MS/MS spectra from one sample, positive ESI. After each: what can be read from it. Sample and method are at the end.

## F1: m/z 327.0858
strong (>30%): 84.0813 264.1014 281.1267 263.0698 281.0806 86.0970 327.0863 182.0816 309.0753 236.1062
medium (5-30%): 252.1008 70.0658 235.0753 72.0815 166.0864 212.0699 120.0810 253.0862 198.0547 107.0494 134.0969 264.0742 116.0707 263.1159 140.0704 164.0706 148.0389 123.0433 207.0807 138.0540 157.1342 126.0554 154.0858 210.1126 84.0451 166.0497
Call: Reads as metal adduct ion. Retention time: 187 s.

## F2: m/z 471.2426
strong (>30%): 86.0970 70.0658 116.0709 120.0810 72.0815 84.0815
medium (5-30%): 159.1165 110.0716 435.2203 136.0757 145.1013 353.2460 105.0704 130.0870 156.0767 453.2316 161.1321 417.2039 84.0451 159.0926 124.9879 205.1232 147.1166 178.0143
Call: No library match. No confident formula. Small ions: 159.1165 C12H15+, 159.0926 C10H11N2+, 156.0767 C6H10N3O2+, 147.1166 C11H15+, 145.1013 C11H13+, 136.0757 C8H10NO+, 130.0870 C6H12NO2+, 120.0810 C8H10N+, 116.0709 C5H10NO2+, 110.0716 C5H8N3+, 105.0704 C8H9+, 86.0970 C5H12N+, 84.0815 C5H10N+, 84.0451 C4H6NO+, 72.0815 C4H10N+, 70.0658 C4H8N+. Possible markers: 120.0810 (phenylalanine immonium), 110.0716 (histidine immonium), 86.0970 (leucine or isoleucine immonium). Retention time: 188 s.

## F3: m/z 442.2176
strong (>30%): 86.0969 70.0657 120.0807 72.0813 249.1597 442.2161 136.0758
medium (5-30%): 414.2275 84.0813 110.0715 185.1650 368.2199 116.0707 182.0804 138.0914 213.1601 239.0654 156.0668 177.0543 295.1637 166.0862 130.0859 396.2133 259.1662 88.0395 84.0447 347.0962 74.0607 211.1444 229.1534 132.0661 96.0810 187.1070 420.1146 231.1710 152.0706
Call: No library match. Tentative formulas, best first: C20H32N3O8+ (84% of fragment height). If right, neutral C20H31N3O8, [M+H]+. Assuming C20H32N3O8+: fragments: 396.2133 C19H30N3O6+, 259.1662 C12H23N2O4+, 249.1597 C14H21N2O2+, 231.1710 C11H23N2O3+, 213.1601 C11H21N2O2+, 211.1444 C11H19N2O2+, 185.1650 C10H21N2O+, 177.0543 C10H9O3+, 166.0862 C9H12NO2+, 156.0668 C7H10NO3+, 152.0706 C8H10NO2+, 138.0914 C8H12NO+, 136.0758 C8H10NO+, 132.0661 C5H10NO3+, 130.0859 C6H12NO2+, 120.0807 C8H10N+, 116.0707 C5H10NO2+, 110.0715 C5H8N3+, 96.0810 C6H10N+, 88.0395 C3H6NO2+, 86.0969 C5H12N+, 84.0813 C5H10N+, 84.0447 C4H6NO+, 74.0607 C3H8NO+, 72.0813 C4H10N+, 70.0657 C4H8N+. Retention time: 193 s.

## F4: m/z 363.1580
strong (>30%): 363.1572 [C15H27N2O6S+ precursor] 203.0486 [C7H11N2O3S+] 100.0218 [C4H6NS+]
medium (5-30%): 242.1216 [C12H20NO2S+] 120.0809 [C8H10N+] 86.0970 [C5H12N+] 84.0813 [C5H10N+] 187.1438 [C9H19N2O2+] 285.1261 [C13H21N2O3S+ (loss of C2H6O3)] 346.1994 70.0658 [C4H8N+] 260.1309 [C12H22NO3S+] 345.1474 [C15H25N2O5S+ (loss of H2O)] 162.0213 130.0506 [C5H8NO3+] 182.1005 [C10H16NS+] 179.0488 110.0715 121.0648 [C8H9O+] 251.1257 301.1585 [C14H25N2O3S+ (loss of CH2O3)] 158.0270 [C6H8NO2S+] 327.1364 258.1150 177.0324 [C5H9N2O3S+] 72.0815 [C4H10N+] 95.0856 [C7H11+] 97.1021 [C7H13+] 167.1067 [C10H15O2+] 127.0399 [C6H7O3+] 129.0734 [C7H13S+] 154.1872 155.0880 84.0449 [C4H6NO+] 176.1101 [C8H18NOS+] 116.0704 [C5H10NO2+]
Call: Likely formula C15H26N2O6S ([M+H]+, ion C15H27N2O6S+). Retention time: 198 s.

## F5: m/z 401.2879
strong (>30%): 401.2870
medium (5-30%): 86.0968 70.0658 84.0812 72.0814 116.0707 355.0914 110.0712 120.0807 84.0447 319.3135
weak (<5%): 120.1554 164.1672
Call: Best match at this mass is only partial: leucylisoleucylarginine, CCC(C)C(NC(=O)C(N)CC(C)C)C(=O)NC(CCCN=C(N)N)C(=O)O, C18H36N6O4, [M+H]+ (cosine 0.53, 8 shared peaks). No confident formula. Small ions: 120.0807 C8H10N+, 116.0707 C5H10NO2+, 110.0712 C5H8N3+, 86.0968 C5H12N+, 84.0812 C5H10N+, 84.0447 C4H6NO+, 72.0814 C4H10N+, 70.0658 C4H8N+. Possible markers: 120.0807 (phenylalanine immonium), 110.0712 (histidine immonium), 86.0968 (leucine or isoleucine immonium). Retention time: 200 s.

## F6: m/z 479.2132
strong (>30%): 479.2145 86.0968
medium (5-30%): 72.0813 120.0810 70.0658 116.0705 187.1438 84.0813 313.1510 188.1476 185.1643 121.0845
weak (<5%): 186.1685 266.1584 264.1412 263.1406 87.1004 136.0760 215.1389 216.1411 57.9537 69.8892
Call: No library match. No confident formula. Small ions: 136.0760 C8H10NO+, 120.0810 C8H10N+, 116.0705 C5H10NO2+, 86.0968 C5H12N+, 84.0813 C5H10N+, 72.0813 C4H10N+, 70.0658 C4H8N+. Possible markers: 120.0810 (phenylalanine immonium), 86.0968 (leucine or isoleucine immonium), 84.0813 (lysine or pipecolate immonium). Retention time: 201 s.

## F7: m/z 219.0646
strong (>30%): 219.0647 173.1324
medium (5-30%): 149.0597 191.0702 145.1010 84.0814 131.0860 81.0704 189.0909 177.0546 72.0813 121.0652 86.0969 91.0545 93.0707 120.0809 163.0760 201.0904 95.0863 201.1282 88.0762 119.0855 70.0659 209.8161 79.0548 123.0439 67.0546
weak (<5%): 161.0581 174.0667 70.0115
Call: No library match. No confident formula. Neutral losses: CO to 191.0702, C2H2O to 177.0546. Small ions: 131.0860 C10H11+, 121.0652 C8H9O+, 119.0855 C9H11+, 95.0863 C7H11+, 91.0545 C7H7+, 88.0762 C4H10NO+, 86.0969 C5H12N+, 84.0814 C5H10N+, 81.0704 C6H9+, 79.0548 C6H7+, 72.0813 C4H10N+, 70.0659 C4H8N+, 67.0546 C5H7+. Possible markers: 91.0545 (benzyl or tropylium), 86.0969 (leucine or isoleucine immonium), 84.0814 (lysine or pipecolate immonium). Retention time: 211 s.

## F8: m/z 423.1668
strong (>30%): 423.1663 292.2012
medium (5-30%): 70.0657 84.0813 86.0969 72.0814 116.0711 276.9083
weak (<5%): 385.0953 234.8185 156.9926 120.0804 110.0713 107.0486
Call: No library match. No confident formula. Small ions: 120.0804 C8H10N+, 116.0711 C5H10NO2+, 110.0713 C5H8N3+, 86.0969 C5H12N+, 84.0813 C5H10N+, 72.0814 C4H10N+, 70.0657 C4H8N+. Possible markers: 86.0969 (leucine or isoleucine immonium), 84.0813 (lysine or pipecolate immonium), 70.0657 (proline immonium). Retention time: 211 s.

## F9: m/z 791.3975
strong (>30%): 407.1937
medium (5-30%): 408.1962 70.0658 [C4H8N+] 86.0969 [C5H12N+] 163.0981 [C8H11N4+] 460.9497 67.9389
Call: Tentative composition C44H56N4NaO8+. Another ion of the same compound would help confirm this. Retention time: 212 s.

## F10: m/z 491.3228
strong (>30%): 86.0969 [C5H12N+] 120.0810 [C8H10N+] 185.1648 [C10H21N2O+] 213.1592 [C11H21N2O2+] 72.0814 [C4H10N+] 279.1701 [C15H23N2O3+]
medium (5-30%): 70.0658 [C4H8N+] 84.0812 [C5H10N+] 166.0864 [C9H12NO2+] 261.1617 233.1639
weak (<5%): 326.2462 337.2640 [C23H33N2+] 286.9185
Call: Tentatively CC(C)CC(N)C(=O)NC(CC(C)C)C(=O)NC(C(=O)NC(Cc1ccccc1)C(=O)O)C(C)C or a related isomer (C26H42N4O5, [M+H]+). Class: Polypeptides. Retention time: 225 s.

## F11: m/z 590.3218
strong (>30%): 206.1177 [C12H16NO2+] 277.1920 [C16H25N2O2+] 424.2602 [C25H34N3O3+] 86.0969 [C5H12N+] 213.1597 [C11H21N2O2+] 120.0810 [C8H10N+] 72.0815 [C4H10N+]
medium (5-30%): 185.1647 [C10H21N2O+] 107.0497 [C7H7O+] 343.1651 [C19H23N2O4+] 70.0658 [C4H8N+] 219.1490 [C13H19N2O+] 442.2739 [C30H36NO2+] 247.1450 [C14H19N2O2+] 201.1218 205.1330 [C12H17N2O+] 590.3269 [C34H44N3O6+ precursor] 312.2278 [C16H30N3O3+] 536.9427 63.0826 52.9198
Call: Likely formula C34H43N3O6 ([M+H]+, ion C34H44N3O6+). This scan alone may not settle the call. Retention time: 234 s.
Candidates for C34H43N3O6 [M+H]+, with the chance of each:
  O=C(CCc1ccc(O)cc1)NCCCCN(CCCNC(=O)CCc1ccc(O)cc1)C(=O)CCc1ccc(O)cc1 (in silico): 0.14
  something else: 0.86

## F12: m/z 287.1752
strong (>30%): 287.1750 [C17H23N2O2+ precursor] 158.0964 [C11H12N+] 84.0814 [C5H10N+] 242.1534 [C16H20NO+ (loss of CH3NO)]
medium (5-30%): 224.1422 130.0863 [C6H12NO2+] 159.1017
weak (<5%): 246.0574 146.0598 [C9H8NO+] 223.2595 108.0707 67.0886 62.0296 71.0161
Call: Tentative composition C17H23N2O2+. Retention time: 238 s.

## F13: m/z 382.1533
strong (>30%): 250.1116 182.0492 382.1554 [C16H24N5O4S+ precursor]
medium (5-30%): 194.0498 [C7H8N5S+] 84.0811 [C5H10N+] 70.0655 [C4H8N+] 223.1069 134.0967 [C9H12N+] 138.1353 87.0191 [C2H3N2O2+]
Call: Likely CSc1nc(NCC=C(C)C)c2ncn(C3OC(CO)C(O)C3O)c2n1 (C16H23N5O4S, [M+H]+). Retention time: 256 s.
Candidates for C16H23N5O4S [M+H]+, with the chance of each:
  CSc1nc(NCC=C(C)C)c2ncn(C3OC(CO)C(O)C3O)c2n1: 0.75
  something else: 0.25

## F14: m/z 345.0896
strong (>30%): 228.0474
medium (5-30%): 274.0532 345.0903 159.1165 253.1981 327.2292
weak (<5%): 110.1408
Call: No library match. Tentative formulas, best first: C17H17N2O4S+ (73% of fragment height); C11H18N2NaO9+ (62% of fragment height). If right, neutral C17H16N2O4S, [M+H]+. Assuming C17H17N2O4S+: assigned ions: 274.0532 C14H12NO3S+, 228.0474 C13H10NOS+. Retention time: 265 s.

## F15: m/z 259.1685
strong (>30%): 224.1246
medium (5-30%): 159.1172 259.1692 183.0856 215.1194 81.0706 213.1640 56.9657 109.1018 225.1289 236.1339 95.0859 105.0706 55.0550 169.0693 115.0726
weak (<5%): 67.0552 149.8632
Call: Ion formula C17H23O2+; adduct and structure open. This scan alone may not settle the call. Some main peaks are unassigned, so the spectrum may be mixed. Retention time: 298 s.

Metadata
Species: Rattus norvegicus
Instrument: Q Exactive
Preparation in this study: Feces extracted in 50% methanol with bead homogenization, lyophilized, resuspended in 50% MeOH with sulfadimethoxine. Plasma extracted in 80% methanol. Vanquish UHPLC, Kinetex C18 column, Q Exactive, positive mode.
Time: time point 1
Strain: Sprague Dawley
Material: feces
Extract: methanol-water methanol-water (1:1)
Method: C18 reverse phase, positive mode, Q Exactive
Latitude and longitude as deposited: 42.06 N, 87.67 W
Treatment: prebiotic diet (GOS and polydextrose)
Study: ONR Primary - Stool and Plasma
